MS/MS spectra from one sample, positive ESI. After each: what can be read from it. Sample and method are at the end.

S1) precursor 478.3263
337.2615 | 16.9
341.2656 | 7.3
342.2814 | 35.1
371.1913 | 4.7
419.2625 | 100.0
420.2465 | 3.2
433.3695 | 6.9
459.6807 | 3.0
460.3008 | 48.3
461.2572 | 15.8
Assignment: Tentative composition C24H49NO6P+. RT = 15.1 min

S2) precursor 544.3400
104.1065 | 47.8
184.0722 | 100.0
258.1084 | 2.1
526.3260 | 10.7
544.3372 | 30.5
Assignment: Likely the lipid LPC 20:4 (C28H50NO7P, [M+H]+). (p = 0.89). RT = 14.3 min.
Peak assignments: 104.1065 = C5H14NO+; 184.0722 = C5H15NO4P+; 526.3260 = C28H49NO6P+ (H2O lost); 544.3372 = C28H51NO7P+ precursor

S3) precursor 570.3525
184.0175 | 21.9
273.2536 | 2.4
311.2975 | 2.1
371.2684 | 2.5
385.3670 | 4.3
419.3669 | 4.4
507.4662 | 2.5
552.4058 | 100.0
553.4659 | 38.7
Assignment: Ion formula C30H53NO7P+; adduct and structure open. This scan alone may not settle the call. Some main peaks are unassigned, so the spectrum may be mixed. RT = 15.2 min

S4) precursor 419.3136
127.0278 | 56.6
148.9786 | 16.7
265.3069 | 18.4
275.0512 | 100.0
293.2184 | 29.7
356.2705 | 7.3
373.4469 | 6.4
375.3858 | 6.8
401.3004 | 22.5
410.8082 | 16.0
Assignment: Ion formula C26H43O4+; adduct and structure open. This scan alone may not settle the call. Some main peaks are unassigned, so the spectrum may be mixed. RT = 14.5 min

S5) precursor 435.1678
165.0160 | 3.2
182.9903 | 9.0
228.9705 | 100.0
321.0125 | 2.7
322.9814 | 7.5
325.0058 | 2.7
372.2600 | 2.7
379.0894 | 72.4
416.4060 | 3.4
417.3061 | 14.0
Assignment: Tentative composition C19H33O7P2+. This scan alone may not settle the call. RT = 16.7 min

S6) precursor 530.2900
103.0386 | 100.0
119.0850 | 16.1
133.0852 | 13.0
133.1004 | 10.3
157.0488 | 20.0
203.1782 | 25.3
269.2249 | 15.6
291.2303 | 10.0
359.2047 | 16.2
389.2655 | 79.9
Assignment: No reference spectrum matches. Ranked ion formulas (unconfirmed): C24H45NNaO10+ (97% of fragment height). Fragments with one fitting formula: 133.1004 C10H13+, 133.0852 C6H13O3+, 119.0850 C9H11+, 103.0386 C4H7O3+. RT = 13.9 min

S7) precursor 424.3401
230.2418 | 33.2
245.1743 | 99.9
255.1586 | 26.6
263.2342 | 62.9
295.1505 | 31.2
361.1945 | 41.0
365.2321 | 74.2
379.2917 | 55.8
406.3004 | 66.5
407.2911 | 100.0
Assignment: Ion formula C25H46NO4+; adduct and structure open. This scan alone may not settle the call. Some main peaks are unassigned, so the spectrum may be mixed. RT = 13.8 min

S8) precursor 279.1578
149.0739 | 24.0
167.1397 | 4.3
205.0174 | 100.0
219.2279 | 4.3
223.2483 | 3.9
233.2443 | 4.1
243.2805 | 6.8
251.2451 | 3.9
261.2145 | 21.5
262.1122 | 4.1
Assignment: Ion formula C16H23O4+; adduct and structure open. This scan alone may not settle the call. Some main peaks are unassigned, so the spectrum may be mixed. RT = 14.2 min

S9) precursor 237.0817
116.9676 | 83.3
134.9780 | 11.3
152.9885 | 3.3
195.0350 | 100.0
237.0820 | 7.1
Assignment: Probably not a sample metabolite as such: calcium adduct ion, CaC8H21O3S+. (p = 0.93). RT = 14.8 min

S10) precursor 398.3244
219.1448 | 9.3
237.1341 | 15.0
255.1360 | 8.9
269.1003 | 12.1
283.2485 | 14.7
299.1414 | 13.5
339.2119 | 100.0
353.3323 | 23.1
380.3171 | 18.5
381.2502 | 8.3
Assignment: Tentative composition C23H44NO4+. Some main peaks are unassigned, so the spectrum may be mixed. RT = 13.6 min

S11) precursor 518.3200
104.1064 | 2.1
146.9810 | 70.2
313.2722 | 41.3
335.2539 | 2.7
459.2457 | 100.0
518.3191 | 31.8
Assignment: Ion C24H50NNaO7P+, likely [M+Na]+ of C24H50NO7P; structure open. Class: Glycerophospholipids. (p = 1.00). RT = 14.7 min.
Peak assignments: 146.9810 = C2H5NaO4P+; 313.2722 = C19H37O3+; 459.2457 = C21H41NaO7P+ (C3H9N lost); 518.3191 = C24H50NNaO7P+ precursor

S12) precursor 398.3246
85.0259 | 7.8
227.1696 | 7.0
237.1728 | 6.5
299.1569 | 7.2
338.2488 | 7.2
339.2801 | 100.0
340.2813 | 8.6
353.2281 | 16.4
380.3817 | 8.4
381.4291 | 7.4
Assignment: Ion formula C23H44NO4+; adduct and structure open. This scan alone may not settle the call. RT = 14.8 min

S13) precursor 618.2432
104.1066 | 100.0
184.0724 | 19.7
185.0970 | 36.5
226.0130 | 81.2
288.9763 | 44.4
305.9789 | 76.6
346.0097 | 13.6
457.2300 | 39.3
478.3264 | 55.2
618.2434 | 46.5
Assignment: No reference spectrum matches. Ranked ion formulas (unconfirmed): C26H46NNaO10PS+ (87% of fragment height). Fragments with one fitting formula: 104.1066 C5H14NO+. Often a marker: 104.1066 (choline); isomers are possible. RT = 16.2 min

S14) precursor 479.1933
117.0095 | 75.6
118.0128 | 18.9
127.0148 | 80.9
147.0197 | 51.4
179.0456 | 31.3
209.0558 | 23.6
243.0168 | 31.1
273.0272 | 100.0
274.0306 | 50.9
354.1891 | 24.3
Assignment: Ion C21H37O8P2+, likely [M+H]+ of C21H36O8P2; structure open. This scan alone may not settle the call. (p = 0.74). RT = 13.5 min.
Chance of each structure for C21H36O8P2 [M+H]+: COP(=O)(OC)OCC1(CO)COP(Oc2ccc(C(C)(C)C)cc2C(C)(C)C)OC1 (in silico) (10%); not listed (90%)
Peak assignments: 127.0148 = C2H8O4P+; 147.0197 = C5H8O3P+; 179.0456 = C6H12O4P+; 209.0558 = C7H14O5P+; 243.0168 = C6H13O6P2+; 273.0272 = C7H15O7P2+

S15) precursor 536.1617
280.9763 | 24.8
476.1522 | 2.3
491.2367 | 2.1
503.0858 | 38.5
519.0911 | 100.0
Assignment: Reads as siloxane background ion. This scan alone may not settle the call. (p = 0.93). RT = 16.3 min

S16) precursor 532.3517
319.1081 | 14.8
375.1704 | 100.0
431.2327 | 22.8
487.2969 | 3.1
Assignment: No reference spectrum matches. Ranked ion formulas (unconfirmed): C31H51NO4P+ (100% of fragment height). RT = 13.7 min

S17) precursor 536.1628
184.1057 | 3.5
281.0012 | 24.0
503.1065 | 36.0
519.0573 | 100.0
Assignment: Reads as siloxane background ion. This scan alone may not settle the call. (p = 0.93). RT = 14.1 min

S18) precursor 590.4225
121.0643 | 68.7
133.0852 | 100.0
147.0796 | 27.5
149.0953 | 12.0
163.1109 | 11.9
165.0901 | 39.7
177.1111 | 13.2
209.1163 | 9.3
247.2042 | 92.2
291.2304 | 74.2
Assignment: [M+NH4]+ of C31H56O9; a weak lead is CCCCCCCCCc1ccc(OCCOCCOCCOCCOCCOCCOCCOCCO)cc1 or something close to it. (p = 0.52). RT = 13.8 min.
Chance of each structure for C31H56O9 [M+NH4]+: CCCCCCCCCc1ccc(OCCOCCOCCOCCOCCOCCOCCOCCO)cc1 (22%); CCCCCCC(C)(C)c1ccc(OCCOCCOCCOCCOCCOCCOCCOCCO)cc1 (8%); CCCCC(CCCC)c1ccc(OCCOCCOCCOCCOCCOCCOCCOCCO)cc1 (4%); CCC(C)CCC(CC)c1ccc(OCCOCCOCCOCCOCCOCCOCCOCCO)cc1 (4%); not listed (62%)
Peak assignments: 121.0643 = C8H9O+; 147.0796 = C10H11O+; 149.0953 = C10H13O+; 163.1109 = C11H15O+; 165.0901 = C10H13O2+; 209.1163 = C12H17O3+; 247.2042 = C17H27O+; 291.2304 = C19H31O2+

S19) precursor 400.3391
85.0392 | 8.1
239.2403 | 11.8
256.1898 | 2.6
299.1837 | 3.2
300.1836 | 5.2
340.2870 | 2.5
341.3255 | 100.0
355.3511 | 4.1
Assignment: Tentative composition C23H46NO4+. This scan alone may not settle the call. RT = 16.0 min

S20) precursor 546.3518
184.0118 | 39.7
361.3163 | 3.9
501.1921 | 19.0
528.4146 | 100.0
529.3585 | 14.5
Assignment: Tentative composition C28H53NO7P+. This scan alone may not settle the call. Some main peaks are unassigned, so the spectrum may be mixed. RT = 14.8 min

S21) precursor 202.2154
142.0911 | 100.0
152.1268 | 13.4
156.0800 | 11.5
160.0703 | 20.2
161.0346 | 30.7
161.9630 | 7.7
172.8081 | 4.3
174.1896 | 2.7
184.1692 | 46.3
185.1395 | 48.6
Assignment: Tentative composition C12H28NO+. Some main peaks are unassigned, so the spectrum may be mixed. RT = 14.3 min

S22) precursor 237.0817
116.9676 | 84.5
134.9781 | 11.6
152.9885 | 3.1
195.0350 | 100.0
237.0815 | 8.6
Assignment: Probably not a sample metabolite as such: calcium adduct ion, CaC8H21O3S+. (p = 0.93). RT = 13.8 min

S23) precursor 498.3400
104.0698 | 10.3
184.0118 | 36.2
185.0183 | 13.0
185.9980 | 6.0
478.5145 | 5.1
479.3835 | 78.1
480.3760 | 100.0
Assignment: Tentative composition C27H48NO7+. This scan alone may not settle the call. Some main peaks are unassigned, so the spectrum may be mixed. RT = 15.7 min

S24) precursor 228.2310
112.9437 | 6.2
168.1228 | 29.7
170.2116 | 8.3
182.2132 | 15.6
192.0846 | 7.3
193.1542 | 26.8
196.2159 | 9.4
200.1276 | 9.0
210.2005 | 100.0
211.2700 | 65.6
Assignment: Tentative composition C14H30NO+. Some main peaks are unassigned, so the spectrum may be mixed. RT = 15.3 min

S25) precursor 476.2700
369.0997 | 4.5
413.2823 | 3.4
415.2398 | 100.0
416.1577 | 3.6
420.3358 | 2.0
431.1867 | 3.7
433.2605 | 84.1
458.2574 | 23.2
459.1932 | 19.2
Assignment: Ion formula C21H44NNaO7P+; adduct and structure open. This scan alone may not settle the call. Some main peaks are unassigned, so the spectrum may be mixed. RT = 16.6 min

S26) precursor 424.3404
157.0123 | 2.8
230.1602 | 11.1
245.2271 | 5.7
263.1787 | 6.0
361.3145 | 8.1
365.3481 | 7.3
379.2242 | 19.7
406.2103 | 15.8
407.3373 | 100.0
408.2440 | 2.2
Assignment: Tentative composition C25H46NO4+. (p = 0.54). RT = 14.9 min.
Peak assignments: 407.3373 = C25H45NO3+•

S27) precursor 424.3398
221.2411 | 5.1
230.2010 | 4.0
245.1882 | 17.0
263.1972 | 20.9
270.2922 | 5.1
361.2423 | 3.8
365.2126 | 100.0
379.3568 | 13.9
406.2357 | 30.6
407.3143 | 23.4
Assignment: Tentative composition C25H46NO4+. Some main peaks are unassigned, so the spectrum may be mixed. RT = 15.9 min

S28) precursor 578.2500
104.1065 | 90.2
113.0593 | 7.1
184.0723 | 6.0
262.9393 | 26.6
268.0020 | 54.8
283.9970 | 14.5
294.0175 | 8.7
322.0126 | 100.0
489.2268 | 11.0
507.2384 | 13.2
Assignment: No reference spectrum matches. No formula scored well. Fragments with one fitting formula: 113.0593 C6H9O2+, 104.1065 C5H14NO+. Often a marker: 104.1065 (choline); isomers are possible. RT = 15.8 min

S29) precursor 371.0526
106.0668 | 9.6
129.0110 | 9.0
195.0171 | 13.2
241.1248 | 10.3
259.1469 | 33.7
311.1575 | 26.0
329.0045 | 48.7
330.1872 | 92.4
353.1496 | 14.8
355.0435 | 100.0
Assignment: Reads as metal adduct ion. This scan alone may not settle the call. (p = 0.76). RT = 16.7 min

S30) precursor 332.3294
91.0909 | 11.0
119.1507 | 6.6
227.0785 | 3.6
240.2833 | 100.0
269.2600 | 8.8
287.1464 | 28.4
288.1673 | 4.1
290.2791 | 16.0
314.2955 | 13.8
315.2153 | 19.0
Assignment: Tentative composition C23H42N+. RT = 16.1 min

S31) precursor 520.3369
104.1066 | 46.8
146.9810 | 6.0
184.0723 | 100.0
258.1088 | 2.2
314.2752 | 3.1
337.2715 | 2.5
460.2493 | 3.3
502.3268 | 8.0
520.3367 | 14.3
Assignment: Ion C26H51NO7P+, likely [M+H]+ of C26H50NO7P; structure open. (p = 0.97). RT = 14.6 min.
Peak assignments: 104.1066 = C5H14NO+; 184.0723 = C5H15NO4P+; 502.3268 = C26H49NO6P+ (H2O lost); 520.3367 = C26H51NO7P+ precursor

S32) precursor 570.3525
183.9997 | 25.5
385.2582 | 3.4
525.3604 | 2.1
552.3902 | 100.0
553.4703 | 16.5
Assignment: Ion formula C30H53NO7P+; adduct and structure open. This scan alone may not settle the call. Some main peaks are unassigned, so the spectrum may be mixed. RT = 13.9 min

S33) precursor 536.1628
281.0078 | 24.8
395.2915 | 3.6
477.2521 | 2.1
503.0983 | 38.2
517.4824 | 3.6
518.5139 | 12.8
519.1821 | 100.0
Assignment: Reads as siloxane background ion. This scan alone may not settle the call. (p = 0.93). RT = 15.1 min

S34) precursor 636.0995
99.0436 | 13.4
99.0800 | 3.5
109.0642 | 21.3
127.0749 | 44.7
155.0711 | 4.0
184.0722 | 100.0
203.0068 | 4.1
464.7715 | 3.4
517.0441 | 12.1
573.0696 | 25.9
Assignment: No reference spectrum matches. No formula scored well. Fragments with one fitting formula: 127.0749 C7H11O2+, 109.0642 C7H9O+, 99.0436 C5H7O2+. RT = 15.6 min

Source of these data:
Organism or sample type: Mus musculus
Mass spectrometer: LTQ Orbitrap Velos
Sample metadata: method: lipidomics LC-MS/MS positive mode, LTQ Orbitrap Velos; time: 4 days; material: lung
Project: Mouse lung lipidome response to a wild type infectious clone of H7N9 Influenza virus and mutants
